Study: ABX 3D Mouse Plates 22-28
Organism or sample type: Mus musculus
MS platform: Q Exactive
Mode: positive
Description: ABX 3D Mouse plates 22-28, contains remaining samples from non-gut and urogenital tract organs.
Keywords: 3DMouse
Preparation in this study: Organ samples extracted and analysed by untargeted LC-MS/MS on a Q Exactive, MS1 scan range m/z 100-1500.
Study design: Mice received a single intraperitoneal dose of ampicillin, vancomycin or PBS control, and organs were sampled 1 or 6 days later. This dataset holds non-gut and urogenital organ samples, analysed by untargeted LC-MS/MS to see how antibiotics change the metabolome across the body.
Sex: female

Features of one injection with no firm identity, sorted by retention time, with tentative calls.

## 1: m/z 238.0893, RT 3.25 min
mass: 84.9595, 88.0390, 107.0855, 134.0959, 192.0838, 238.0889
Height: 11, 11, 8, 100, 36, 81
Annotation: Likely formula C12H15NO2S ([M+H]+, ion C12H16NO2S+).
Peak formulas, by exact mass: m/z 88.0390 C3H6NO2+; m/z 107.0855 C8H11+; m/z 134.0959 C9H12N+; m/z 192.0838 C11H14NS+ loss of CH2O2; m/z 238.0889 precursor
Possible structures for C12H15NO2S [M+H]+ (probability): Cc1cc(C)c2c(c1)SC(C(=O)O)CN2C, p=7%; Cc1cc(C)c2c(c1)N(C)CC(C(=O)O)S2, p=4%; 2-(1-phenylethyl)-1,3-thiazolidine-4-carboxylic acid, CC(c1ccccc1)C1NC(C(=O)O)CS1, p=4%; other, p=85%

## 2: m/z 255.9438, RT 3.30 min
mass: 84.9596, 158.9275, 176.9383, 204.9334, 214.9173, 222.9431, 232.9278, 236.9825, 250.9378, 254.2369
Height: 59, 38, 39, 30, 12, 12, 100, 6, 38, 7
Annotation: Likely inorganic or metal-containing ion.

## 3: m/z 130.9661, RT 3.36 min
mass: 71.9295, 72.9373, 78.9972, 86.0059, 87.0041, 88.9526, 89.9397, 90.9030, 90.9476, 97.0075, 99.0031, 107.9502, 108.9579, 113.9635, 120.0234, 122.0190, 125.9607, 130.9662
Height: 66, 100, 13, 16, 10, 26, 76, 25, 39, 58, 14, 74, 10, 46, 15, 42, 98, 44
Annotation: Probably not a sample metabolite as such: iron adduct ion, FeC2H5NO2+.

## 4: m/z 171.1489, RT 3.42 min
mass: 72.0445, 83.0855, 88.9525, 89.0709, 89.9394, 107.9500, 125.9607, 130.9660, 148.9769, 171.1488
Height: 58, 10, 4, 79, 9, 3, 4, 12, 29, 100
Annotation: [M+H]+ of C9H18N2O; best candidate, uncertain: 3-Cyclohexyl-1,1-dimethylurea, CN(C)C(=O)NC1CCCCC1.
Peak formulas, by exact mass: m/z 72.0445 C3H6NO+ loss of C6H13N; m/z 83.0855 C6H11+ loss of C3H8N2O; m/z 89.0709 C3H9N2O+ loss of C6H10; m/z 171.1488 precursor
Possible structures for C9H18N2O [M+H]+ (probability): 3-Cyclohexyl-1,1-dimethylurea, CN(C)C(=O)NC1CCCCC1, p=59%; other, p=41%

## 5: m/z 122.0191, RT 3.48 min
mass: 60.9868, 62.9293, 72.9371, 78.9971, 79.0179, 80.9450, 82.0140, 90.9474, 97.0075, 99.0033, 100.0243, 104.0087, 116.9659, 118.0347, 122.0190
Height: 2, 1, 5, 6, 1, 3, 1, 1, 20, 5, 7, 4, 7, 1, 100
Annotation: Probably not a sample metabolite as such: magnesium adduct ion, MgC3H7O2Na+. A better scan would help confirm this.

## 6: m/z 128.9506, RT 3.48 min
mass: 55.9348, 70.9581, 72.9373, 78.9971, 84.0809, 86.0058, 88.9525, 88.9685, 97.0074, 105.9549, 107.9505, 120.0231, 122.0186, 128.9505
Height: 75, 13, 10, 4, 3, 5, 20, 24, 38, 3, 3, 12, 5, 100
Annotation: Likely inorganic or metal-containing ion.

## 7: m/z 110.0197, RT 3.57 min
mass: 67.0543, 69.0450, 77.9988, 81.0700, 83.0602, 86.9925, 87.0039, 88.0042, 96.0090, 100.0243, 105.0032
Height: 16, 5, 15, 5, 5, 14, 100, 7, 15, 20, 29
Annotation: Probably not a sample metabolite as such: magnesium adduct ion, MgC2H4N3O+. A better scan would help confirm this.

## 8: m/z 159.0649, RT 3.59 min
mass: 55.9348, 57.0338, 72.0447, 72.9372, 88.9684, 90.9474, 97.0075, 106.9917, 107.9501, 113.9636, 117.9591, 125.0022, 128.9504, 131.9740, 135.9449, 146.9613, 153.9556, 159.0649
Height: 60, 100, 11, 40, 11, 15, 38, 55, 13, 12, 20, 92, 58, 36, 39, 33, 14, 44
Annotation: Tentative composition C7H11O4+. A better scan would help confirm this. Much of the strong signal is not assigned to this ion.
